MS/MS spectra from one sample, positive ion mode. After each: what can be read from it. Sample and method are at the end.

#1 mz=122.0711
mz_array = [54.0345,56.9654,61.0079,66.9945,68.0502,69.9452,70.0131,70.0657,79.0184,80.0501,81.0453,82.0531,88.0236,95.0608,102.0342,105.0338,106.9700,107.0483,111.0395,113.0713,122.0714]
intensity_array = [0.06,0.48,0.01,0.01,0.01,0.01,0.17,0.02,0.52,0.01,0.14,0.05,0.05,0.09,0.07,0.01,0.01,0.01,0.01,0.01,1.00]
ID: Composition C6H8N3+; not identified further. A better scan would help confirm this. Much of the strong signal is not assigned to this ion. Eluted at 15.7 min.

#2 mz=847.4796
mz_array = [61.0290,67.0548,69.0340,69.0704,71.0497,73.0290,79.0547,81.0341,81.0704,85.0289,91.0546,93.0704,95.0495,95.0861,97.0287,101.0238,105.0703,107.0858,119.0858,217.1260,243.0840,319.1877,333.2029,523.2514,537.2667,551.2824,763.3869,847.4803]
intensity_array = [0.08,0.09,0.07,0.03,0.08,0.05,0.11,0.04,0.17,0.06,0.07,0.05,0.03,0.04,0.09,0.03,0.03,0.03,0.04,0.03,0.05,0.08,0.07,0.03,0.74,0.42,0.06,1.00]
assignment = ["C2H5O2+","C5H7+","C4H5O+","","C4H7O+","C3H5O2+","C6H7+","C5H5O+","C6H9+","C4H5O2+","C7H7+","C7H9+","","C7H11+","C5H5O2+","C4H5O3+","","C8H11+","C9H11+","","C9H16NaO6+","C17H28NaO4+","","C25H40NaO10+","C26H42NaO10+","C27H44NaO10+","C38H60NaO14+ (C6H12 lost)","C44H72NaO14+ (precursor)"]
ID: Likely formula C44H72O14 ([M+Na]+, ion C44H72NaO14+). Eluted at 15.8 min.

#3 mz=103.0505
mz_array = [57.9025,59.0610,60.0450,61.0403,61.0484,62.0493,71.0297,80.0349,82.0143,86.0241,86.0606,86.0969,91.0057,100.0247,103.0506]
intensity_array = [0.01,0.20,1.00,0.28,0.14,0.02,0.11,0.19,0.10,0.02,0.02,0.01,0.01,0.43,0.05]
assignment = ["","C2H7N2+ (CO2 lost)","C2H6NO+ (HNCO lost)","","","","","","","","","","","","C3H7N2O2+ (precursor)"]
ID: Likely formula C3H6N2O2 ([M+H]+, ion C3H7N2O2+). Eluted at 15.8 min.
Ranked candidates for C3H6N2O2 [M+H]+: Cycloserine, NC1CONC1=O: 34%; 3-Amino-2-oxazolidone, NN1CCOC1=O: 5%; not listed: 61%

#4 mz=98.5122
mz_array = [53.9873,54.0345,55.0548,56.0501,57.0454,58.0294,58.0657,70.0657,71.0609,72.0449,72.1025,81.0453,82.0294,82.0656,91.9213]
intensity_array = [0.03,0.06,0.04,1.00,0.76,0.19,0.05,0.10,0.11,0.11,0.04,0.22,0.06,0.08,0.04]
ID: No annotation. Eluted at 15.9 min.

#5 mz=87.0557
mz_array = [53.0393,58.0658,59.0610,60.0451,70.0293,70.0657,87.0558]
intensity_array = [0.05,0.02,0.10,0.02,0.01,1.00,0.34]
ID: Precursor loses CO to 59.0610. By mass alone: 59.0610 C2H7N2+. Eluted at 15.6 min.

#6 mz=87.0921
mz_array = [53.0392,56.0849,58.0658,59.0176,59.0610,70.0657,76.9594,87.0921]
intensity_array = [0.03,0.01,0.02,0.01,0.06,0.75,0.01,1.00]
assignment = ["","","","","C2H7N2+ (C2H4 lost)","C4H8N+ (NH3 lost)","","C4H11N2+ (precursor)"]
ID: Likely formula C4H10N2 ([M+H]+, ion C4H11N2+). Eluted at 15.8 min.

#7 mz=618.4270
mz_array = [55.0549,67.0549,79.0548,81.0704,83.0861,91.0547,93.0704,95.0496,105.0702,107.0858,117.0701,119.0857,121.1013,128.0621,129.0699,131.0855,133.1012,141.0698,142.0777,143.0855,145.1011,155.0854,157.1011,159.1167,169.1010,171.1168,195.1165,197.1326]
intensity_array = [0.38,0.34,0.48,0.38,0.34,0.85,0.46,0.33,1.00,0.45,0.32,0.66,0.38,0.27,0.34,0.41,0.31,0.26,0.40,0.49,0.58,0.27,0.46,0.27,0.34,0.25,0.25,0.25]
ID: By mass alone: 171.1168 C13H15+, 169.1010 C13H13+, 159.1167 C12H15+, 157.1011 C12H13+, 155.0854 C12H11+, 145.1011 C11H13+, 143.0855 C11H11+, 141.0698 C11H9+, 133.1012 C10H13+, 131.0855 C10H11+, 129.0699 C10H9+, 121.1013 C9H13+, 119.0857 C9H11+, 117.0701 C9H9+, 107.0858 C8H11+, 105.0702 C8H9+, 95.0496 C6H7O+, 93.0704 C7H9+, 91.0547 C7H7+, 83.0861 C6H11+, 81.0704 C6H9+, 79.0548 C6H7+, 67.0549 C5H7+, 55.0549 C4H7+. Commonly read as 91.0547 (benzyl or tropylium), though other structures fit. Ranked ion formulas (unconfirmed): C36H61NO5P+ (100% of fragment height). Eluted at 15.7 min.

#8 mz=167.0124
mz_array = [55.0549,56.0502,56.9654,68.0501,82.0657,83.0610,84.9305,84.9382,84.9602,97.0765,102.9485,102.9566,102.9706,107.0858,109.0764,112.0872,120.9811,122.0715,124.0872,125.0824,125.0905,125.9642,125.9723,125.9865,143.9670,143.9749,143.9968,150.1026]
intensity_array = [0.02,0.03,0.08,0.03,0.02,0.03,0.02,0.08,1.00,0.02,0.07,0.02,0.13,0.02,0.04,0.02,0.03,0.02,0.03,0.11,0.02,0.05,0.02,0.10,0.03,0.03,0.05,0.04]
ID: Reads as inorganic or metal-containing ion. Eluted at 15.7 min.

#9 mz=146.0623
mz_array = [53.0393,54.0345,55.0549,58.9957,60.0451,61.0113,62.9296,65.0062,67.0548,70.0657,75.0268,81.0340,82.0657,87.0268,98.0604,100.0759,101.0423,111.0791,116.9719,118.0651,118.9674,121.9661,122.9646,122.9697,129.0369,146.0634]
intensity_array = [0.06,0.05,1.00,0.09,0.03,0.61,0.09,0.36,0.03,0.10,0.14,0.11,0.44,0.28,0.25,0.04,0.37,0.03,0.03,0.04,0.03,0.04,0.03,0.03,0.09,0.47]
assignment = ["C4H5+ (C2H7NOS lost)","C3H4N+ (C3H8OS lost)","C4H7+ (C2H5NOS lost)","C2H3S+ (C4H9NO lost)","","C2H5S+ (C4H7NO lost)","","CH5OS+ (C5H7N lost)","","C4H8N+ (C2H4OS lost)","C3H7S+ (C3H5NO lost)","C5H5O+ (CH7NS lost)","C5H8N+ (CH4OS lost)","C4H7S+ (C2H5NO lost)","C5H8NO+ (CH4S lost)","C5H10NO+ (CH2S lost)","C5H9S+ (CH3NO lost)","","","","","","","","C6H9OS+ (NH3 lost)","C6H12NOS+ (precursor)"]
ID: [M+H]+ of C6H11NOS; best candidate, uncertain: 5-methylsulfinylpentyl nitrile, C[S+]([O-])CCCCC#N. Eluted at 15.7 min.
Ranked candidates for C6H11NOS [M+H]+: 5-methylsulfinylpentyl nitrile, C[S+]([O-])CCCCC#N: 66%; not listed: 34%

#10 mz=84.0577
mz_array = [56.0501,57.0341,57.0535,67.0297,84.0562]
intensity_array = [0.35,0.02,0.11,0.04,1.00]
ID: Likely formula C3H5N3 ([M+H]+, ion C3H6N3+). Eluted at 15.6 min.

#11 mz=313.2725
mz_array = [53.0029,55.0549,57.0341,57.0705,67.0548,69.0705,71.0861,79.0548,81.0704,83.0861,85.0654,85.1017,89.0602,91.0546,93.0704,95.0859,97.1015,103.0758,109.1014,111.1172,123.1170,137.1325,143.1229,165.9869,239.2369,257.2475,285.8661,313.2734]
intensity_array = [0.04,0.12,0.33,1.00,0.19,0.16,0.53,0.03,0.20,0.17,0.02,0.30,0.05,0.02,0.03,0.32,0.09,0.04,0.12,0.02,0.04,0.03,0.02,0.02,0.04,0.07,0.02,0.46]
assignment = ["C3HO+","C4H7+","C3H5O+","C4H9+","C5H7+","C5H9+","C5H11+","","C6H9+","C6H11+","","C6H13+","","","","C7H11+","C7H13+","","C8H13+","","C9H15+ (C10H22O3 lost)","","","","C16H31O+ (C3H6O2 lost)","C16H33O2+ (C3H4O lost)","","C19H37O3+ (precursor)"]
ID: A weak lead: MG 16:0, C19H38O4, [M+H-H2O]+. Eluted at 15.7 min.

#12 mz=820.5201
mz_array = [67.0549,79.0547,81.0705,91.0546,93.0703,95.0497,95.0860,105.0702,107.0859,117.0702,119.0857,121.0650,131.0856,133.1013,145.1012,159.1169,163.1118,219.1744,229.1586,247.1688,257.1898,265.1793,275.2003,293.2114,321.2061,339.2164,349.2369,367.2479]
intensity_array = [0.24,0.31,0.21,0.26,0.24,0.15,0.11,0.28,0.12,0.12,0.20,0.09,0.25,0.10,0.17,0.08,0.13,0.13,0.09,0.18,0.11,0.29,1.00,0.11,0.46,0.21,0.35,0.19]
assignment = ["C5H7+","C6H7+","C6H9+","C7H7+","C7H9+","C6H7O+","C7H11+","C8H9+","C8H11+","C9H9+","C9H11+","C8H9O+","C10H11+","C10H13+","C11H13+","C12H15+","C11H15O+","C15H23O+","C16H21O+","","C18H25O+","","C18H27O2+","C18H29O3+","C19H29O4+","C19H31O5+","","C21H35O5+"]
ID: Likely formula C45H70O12 ([M+NH4]+, ion C45H74NO12+). Eluted at 15.6 min.

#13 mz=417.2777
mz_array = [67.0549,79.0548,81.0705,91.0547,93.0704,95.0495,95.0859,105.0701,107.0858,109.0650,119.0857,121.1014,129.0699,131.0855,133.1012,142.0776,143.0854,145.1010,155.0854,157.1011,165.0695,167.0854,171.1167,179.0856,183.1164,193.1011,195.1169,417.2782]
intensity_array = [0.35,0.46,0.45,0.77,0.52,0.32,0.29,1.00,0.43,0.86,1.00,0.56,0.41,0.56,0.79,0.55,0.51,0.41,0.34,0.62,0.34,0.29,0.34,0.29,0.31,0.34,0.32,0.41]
assignment = ["C5H7+","C6H7+","C6H9+","C7H7+","C7H9+","C6H7O+","C7H11+","C8H9+","C8H11+","C7H9O+","C9H11+","C9H13+","C10H9+","C10H11+","C10H13+","C11H10+•","C11H11+","C11H13+","C12H11+","C12H13+","C13H9+","C13H11+","C13H15+","C14H11+","C14H15+","C15H13+","C15H15+","C29H37O2+ (precursor)"]
ID: Best ion formula, uncertain: C29H37O2+. Eluted at 15.8 min.

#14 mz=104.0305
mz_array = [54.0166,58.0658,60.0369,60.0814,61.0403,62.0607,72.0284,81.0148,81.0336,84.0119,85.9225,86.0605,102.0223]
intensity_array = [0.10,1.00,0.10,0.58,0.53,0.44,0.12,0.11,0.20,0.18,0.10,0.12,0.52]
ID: Not annotated. Eluted at 15.7 min.

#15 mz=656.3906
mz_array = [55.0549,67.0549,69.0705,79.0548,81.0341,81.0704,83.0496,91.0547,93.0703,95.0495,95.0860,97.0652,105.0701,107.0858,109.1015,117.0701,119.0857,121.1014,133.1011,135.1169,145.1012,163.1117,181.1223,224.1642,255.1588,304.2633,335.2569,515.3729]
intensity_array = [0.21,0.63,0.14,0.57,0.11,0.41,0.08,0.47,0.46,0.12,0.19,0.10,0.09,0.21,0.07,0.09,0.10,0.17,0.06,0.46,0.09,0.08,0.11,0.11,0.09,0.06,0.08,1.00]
assignment = ["C4H7+","C5H7+","C5H9+","C6H7+","C5H5O+","C6H9+","C5H7O+","C7H7+","C7H9+","C6H7O+","C7H11+","C6H9O+","C8H9+","C8H11+","C8H13+","C9H9+","C9H11+","C9H13+","C10H13+","C10H15+","C11H13+","C11H15O+","C11H17O2+","","","C20H34NO+","",""]
ID: Best ion formula, uncertain: C34H59NO9P+. Eluted at 15.8 min.

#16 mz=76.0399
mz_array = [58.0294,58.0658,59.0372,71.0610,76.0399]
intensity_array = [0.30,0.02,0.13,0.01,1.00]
assignment = ["C2H4NO+ (H2O lost)","","","","C2H6NO2+ (precursor)"]
ID: Best ion formula, uncertain: C2H6NO2+. Eluted at 15.8 min.
Ranked candidates for C2H5NO2 [M+H]+: N,N-dihydroxyethenamine, C=CN(O)O: 11%; Glycine, NCC(=O)O: 8%; Nitroethane, CC[N+](=O)[O-]: 6%; 2-hydroxyacetamide, NC(=O)CO: 5%; Acetohydroxamic acid, CC(=O)NO: 4%; not listed: 66%

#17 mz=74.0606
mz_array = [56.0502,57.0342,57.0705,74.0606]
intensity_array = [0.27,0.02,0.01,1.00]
assignment = ["C3H6N+ (H2O lost)","C3H5O+ (NH3 lost)","","C3H8NO+ (precursor)"]
ID: Best ion formula, uncertain: C3H8NO+. Eluted at 15.8 min.
Ranked candidates for C3H7NO [M+H]+: 2-aminoprop-2-en-1-ol, C=C(N)CO: 15%; N-Methylacetamide, CNC(C)=O: 11%; Propanamide, CCC(N)=O: 9%; 3-aminoprop-2-en-1-ol, NC=CCO: 8%; Aminoacetone, CC(=O)CN: 7%; not listed: 50%

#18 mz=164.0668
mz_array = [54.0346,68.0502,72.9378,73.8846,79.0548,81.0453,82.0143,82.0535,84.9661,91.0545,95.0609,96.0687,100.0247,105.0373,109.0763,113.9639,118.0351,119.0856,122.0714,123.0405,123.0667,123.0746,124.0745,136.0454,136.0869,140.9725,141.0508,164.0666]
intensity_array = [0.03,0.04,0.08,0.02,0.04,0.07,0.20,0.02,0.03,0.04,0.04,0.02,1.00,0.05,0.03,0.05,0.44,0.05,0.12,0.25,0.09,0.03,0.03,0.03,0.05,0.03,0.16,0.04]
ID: By mass alone: 119.0856 C9H11+. Eluted at 15.7 min.

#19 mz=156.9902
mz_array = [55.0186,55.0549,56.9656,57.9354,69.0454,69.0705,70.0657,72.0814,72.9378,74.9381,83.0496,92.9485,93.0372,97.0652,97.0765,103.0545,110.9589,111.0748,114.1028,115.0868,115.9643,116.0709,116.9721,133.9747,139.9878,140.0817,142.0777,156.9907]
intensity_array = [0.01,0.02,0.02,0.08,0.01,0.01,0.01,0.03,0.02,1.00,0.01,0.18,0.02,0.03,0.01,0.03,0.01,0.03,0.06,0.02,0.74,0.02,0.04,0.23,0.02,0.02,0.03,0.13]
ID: Reads as inorganic or metal-containing ion. Eluted at 15.9 min.

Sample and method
Organism: Arabidopsis thaliana
Acquired on: Q Exactive
Material: leaves
Setting: ambient light
Genotype: wild type (Col)
Extract: methanol-water (1:1)
Treatment: wounding
Time: 0 h after wounding
Method: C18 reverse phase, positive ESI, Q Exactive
Study: Athaliana WT mutant 0-6h positive mode
